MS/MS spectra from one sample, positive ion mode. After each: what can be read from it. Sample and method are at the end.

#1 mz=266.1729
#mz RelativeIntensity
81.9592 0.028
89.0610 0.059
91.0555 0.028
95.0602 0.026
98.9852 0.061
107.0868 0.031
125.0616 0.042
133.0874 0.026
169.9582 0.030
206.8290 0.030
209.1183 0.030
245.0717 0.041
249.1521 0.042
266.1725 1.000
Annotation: Best ion formula, uncertain: C13H25NNaO3+. Another ion of the same compound would help confirm this. RT 226 s.

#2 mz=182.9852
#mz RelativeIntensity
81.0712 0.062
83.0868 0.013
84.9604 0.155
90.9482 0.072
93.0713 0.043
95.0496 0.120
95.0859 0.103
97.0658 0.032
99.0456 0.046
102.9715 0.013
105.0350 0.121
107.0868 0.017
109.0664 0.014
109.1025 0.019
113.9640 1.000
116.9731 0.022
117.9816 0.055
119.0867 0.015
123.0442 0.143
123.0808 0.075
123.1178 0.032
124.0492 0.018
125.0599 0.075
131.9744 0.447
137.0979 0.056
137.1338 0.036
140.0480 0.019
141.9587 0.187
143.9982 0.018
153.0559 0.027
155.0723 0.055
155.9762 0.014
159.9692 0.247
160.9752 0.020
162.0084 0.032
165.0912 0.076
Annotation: Probably not a sample metabolite as such: iron adduct ion, FeC5H7N2O2+. RT 250 s.

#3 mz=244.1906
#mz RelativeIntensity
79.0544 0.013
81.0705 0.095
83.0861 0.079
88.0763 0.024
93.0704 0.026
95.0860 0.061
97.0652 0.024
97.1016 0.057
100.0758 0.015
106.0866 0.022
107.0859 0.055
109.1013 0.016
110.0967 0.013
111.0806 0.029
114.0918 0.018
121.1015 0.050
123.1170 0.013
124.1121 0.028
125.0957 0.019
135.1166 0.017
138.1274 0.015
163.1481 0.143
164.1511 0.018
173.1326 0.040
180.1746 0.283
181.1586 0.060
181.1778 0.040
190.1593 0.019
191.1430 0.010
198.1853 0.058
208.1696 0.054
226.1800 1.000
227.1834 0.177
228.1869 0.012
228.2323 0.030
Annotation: Likely formula C13H25NO3 ([M+H]+, ion C13H26NO3+). RT 226 s.

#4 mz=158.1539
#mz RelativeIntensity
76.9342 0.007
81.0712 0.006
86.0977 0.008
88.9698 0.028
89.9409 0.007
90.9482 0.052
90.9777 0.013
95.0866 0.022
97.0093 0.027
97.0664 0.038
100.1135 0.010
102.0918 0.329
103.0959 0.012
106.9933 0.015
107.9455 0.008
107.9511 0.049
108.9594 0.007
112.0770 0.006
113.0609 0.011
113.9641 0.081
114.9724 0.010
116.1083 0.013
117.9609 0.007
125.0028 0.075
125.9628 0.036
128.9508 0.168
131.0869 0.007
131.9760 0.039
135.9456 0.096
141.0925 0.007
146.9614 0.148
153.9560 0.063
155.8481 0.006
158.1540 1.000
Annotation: Best ion formula, uncertain: C9H20NO+. RT 249 s.

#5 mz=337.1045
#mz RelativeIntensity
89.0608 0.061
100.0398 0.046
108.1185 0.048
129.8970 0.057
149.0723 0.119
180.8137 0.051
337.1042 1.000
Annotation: The ion is C18H18NaO5+. Another ion of the same compound would help confirm this. RT 239 s.

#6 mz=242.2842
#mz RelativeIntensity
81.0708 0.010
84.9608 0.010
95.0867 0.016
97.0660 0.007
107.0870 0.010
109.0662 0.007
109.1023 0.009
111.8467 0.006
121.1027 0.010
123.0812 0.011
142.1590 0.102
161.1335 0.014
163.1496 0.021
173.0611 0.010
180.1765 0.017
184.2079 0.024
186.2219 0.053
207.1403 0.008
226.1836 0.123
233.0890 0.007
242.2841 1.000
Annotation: The ion is C16H36N+. This scan alone may not settle the call. RT 236 s.

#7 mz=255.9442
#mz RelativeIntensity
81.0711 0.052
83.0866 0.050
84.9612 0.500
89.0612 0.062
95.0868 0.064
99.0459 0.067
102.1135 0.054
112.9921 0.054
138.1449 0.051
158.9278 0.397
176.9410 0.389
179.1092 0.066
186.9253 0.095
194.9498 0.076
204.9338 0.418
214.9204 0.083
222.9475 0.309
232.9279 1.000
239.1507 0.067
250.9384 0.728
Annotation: Reads as inorganic or metal-containing ion. RT 240 s.

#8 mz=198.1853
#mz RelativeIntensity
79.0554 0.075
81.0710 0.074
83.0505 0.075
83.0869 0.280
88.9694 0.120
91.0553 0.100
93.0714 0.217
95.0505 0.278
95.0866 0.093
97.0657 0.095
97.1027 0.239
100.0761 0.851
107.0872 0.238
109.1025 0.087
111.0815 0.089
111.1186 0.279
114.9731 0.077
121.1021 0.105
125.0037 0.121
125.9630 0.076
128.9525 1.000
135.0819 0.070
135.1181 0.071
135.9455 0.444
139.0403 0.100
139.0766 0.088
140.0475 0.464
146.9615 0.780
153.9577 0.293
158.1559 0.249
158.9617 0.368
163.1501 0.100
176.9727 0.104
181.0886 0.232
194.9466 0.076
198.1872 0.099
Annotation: The ion is C12H24NO+. This scan alone may not settle the call. Some main peaks are unassigned, so the spectrum may be mixed. RT 225 s.

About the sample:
Source given for the study: environmental samples
MS platform: Q-Exactive
Preparation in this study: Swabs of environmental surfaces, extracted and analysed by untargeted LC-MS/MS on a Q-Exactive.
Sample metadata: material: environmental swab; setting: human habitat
Study: MS Human Habitat Group 2
Repository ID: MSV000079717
